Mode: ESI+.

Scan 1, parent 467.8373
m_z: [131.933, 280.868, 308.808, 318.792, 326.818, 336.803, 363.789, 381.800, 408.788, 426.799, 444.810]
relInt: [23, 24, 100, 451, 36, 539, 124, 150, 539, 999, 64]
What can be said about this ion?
Likely inorganic or metal-containing ion. It comes off at 77.1 min.

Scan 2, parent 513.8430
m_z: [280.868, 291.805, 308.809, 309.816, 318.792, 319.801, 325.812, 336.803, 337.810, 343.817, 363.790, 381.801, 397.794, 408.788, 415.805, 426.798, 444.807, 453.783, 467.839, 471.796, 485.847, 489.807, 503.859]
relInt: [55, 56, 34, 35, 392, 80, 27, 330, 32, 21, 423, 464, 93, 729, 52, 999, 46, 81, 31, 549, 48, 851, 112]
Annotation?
Likely inorganic or metal-containing ion. It comes off at 77.2 min.

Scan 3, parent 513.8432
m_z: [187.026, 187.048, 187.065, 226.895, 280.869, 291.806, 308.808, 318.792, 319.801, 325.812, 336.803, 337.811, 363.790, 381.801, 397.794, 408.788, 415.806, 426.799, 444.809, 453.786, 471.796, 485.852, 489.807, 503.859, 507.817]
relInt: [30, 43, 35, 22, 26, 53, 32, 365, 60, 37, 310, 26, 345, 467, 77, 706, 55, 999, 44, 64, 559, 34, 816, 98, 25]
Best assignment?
Likely inorganic or metal-containing ion. It comes off at 77.0 min.

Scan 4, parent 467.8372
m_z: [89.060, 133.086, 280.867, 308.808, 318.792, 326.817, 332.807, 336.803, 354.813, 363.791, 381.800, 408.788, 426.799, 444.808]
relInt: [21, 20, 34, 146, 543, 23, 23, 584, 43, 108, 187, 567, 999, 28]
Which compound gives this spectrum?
Likely inorganic or metal-containing ion. It comes off at 77.0 min.

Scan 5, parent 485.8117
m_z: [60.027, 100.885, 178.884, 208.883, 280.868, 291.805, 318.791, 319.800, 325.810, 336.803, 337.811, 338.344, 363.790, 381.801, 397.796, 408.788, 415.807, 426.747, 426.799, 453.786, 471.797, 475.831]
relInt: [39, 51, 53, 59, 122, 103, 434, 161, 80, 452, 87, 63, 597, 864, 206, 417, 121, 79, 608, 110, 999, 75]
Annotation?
Likely inorganic or metal-containing ion. It comes off at 77.3 min.

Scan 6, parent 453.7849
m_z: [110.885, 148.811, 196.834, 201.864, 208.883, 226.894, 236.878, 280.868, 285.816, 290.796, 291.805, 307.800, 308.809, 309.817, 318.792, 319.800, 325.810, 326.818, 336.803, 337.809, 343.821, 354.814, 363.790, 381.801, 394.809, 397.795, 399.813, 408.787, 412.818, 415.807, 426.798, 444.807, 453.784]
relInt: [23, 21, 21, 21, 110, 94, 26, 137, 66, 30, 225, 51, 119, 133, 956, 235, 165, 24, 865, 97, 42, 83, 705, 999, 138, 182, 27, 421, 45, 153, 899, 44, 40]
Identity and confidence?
Likely inorganic or metal-containing ion. It comes off at 77.2 min.

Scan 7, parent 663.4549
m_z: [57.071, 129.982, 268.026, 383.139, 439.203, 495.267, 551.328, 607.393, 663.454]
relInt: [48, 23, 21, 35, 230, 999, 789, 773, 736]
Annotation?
Likely Tris(2,4-di-tert-butylphenyl)phosphate, CC(C)(C)c1ccc(OP(=O)(Oc2ccc(C(C)(C)C)cc2C(C)(C)C)Oc2ccc(C(C)(C)C)cc2C(C)(C)C)c(C(C)(C)C)c1 (C42H63O4P, [M+H]+). It comes off at 77.0 min.

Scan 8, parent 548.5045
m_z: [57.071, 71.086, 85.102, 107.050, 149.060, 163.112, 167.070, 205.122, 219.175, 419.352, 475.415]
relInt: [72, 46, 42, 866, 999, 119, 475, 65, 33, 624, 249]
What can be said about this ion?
Likely Irganox 1076, CCCCCCCCCCCCCCCCCCOC(=O)CCc1cc(C(C)(C)C)c(O)c(C(C)(C)C)c1 or a close isomer (C35H62O3, [M+NH4]+). Likely class: Fatty Acyls. It comes off at 77.2 min.
Structure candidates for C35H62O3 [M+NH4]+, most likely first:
Irganox 1076, CCCCCCCCCCCCCCCCCCOC(=O)CCc1cc(C(C)(C)C)c(O)c(C(C)(C)C)c1: 73%
octadecyl 3-(2,3-ditert-butyl-4-hydroxyphenyl)propanoate, CCCCCCCCCCCCCCCCCCOC(=O)CCc1ccc(O)c(C(C)(C)C)c1C(C)(C)C: 5%
none of these: 22%
Annotated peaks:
205.122: C13H17O2+
167.070: C9H11O3+
163.112: C11H15O+
149.060: C9H9O2+
107.050: C7H7O+
85.102: C6H13+
71.086: C5H11+
57.071: C4H9+

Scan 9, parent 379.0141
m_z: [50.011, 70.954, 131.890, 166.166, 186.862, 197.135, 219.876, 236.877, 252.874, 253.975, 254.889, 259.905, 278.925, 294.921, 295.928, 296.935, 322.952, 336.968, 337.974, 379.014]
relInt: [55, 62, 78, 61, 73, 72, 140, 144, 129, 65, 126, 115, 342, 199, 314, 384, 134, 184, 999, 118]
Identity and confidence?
Likely inorganic or metal-containing ion. It comes off at 77.0 min.

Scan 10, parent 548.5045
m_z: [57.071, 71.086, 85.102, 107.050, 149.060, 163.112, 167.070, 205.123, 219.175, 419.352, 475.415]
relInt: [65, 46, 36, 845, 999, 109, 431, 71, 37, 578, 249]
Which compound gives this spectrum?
Likely Irganox 1076, CCCCCCCCCCCCCCCCCCOC(=O)CCc1cc(C(C)(C)C)c(O)c(C(C)(C)C)c1 or a close isomer (C35H62O3, [M+NH4]+). Likely class: Fatty Acyls. It comes off at 77.0 min.
Structure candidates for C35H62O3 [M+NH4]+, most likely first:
Irganox 1076, CCCCCCCCCCCCCCCCCCOC(=O)CCc1cc(C(C)(C)C)c(O)c(C(C)(C)C)c1: 73%
octadecyl 3-(2,3-ditert-butyl-4-hydroxyphenyl)propanoate, CCCCCCCCCCCCCCCCCCOC(=O)CCc1ccc(O)c(C(C)(C)C)c1C(C)(C)C: 5%
none of these: 22%
Annotated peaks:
205.123: C13H17O2+
167.070: C9H11O3+
163.112: C11H15O+
149.060: C9H9O2+
107.050: C7H7O+
71.086: C5H11+
57.071: C4H9+

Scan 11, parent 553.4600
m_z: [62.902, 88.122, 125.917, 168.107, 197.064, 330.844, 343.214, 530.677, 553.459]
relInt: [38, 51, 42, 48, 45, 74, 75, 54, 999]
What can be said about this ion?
The ion is C35H62NaO3+. Another ion of the same compound would help confirm this. It comes off at 77.2 min.

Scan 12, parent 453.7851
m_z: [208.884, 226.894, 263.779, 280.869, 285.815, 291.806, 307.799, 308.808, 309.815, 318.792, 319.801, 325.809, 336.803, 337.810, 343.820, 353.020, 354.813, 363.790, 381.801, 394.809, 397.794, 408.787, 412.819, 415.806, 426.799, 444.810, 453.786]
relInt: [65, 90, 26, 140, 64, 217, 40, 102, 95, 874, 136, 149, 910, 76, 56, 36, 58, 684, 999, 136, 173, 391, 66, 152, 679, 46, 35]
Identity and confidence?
Likely inorganic or metal-containing ion. It comes off at 77.1 min.

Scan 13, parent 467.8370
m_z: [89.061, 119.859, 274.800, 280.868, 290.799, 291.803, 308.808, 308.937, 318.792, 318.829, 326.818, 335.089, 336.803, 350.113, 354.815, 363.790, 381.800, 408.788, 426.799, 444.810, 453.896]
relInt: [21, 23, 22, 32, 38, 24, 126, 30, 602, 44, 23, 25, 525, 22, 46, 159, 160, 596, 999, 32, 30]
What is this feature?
Likely inorganic or metal-containing ion. It comes off at 77.3 min.

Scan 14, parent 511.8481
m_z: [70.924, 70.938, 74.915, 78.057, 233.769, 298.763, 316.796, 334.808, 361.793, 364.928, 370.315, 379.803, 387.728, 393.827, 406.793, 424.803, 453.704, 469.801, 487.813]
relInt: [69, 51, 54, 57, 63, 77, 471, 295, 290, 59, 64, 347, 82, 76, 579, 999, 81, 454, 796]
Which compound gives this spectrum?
Likely inorganic or metal-containing ion. It comes off at 77.2 min.

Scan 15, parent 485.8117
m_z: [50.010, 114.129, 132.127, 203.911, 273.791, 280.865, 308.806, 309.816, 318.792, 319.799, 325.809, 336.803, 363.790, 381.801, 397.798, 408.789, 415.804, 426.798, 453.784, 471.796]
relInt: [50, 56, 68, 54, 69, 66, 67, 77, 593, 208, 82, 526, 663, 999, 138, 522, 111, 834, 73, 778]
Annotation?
Likely inorganic or metal-containing ion. It comes off at 77.2 min.

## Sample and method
Organism or sample type: Halapricum desulfurican
Acquired on: Q Exactive
Run details: material: archaeal cells, intact polar lipids; strain: HSR12-1
Dataset: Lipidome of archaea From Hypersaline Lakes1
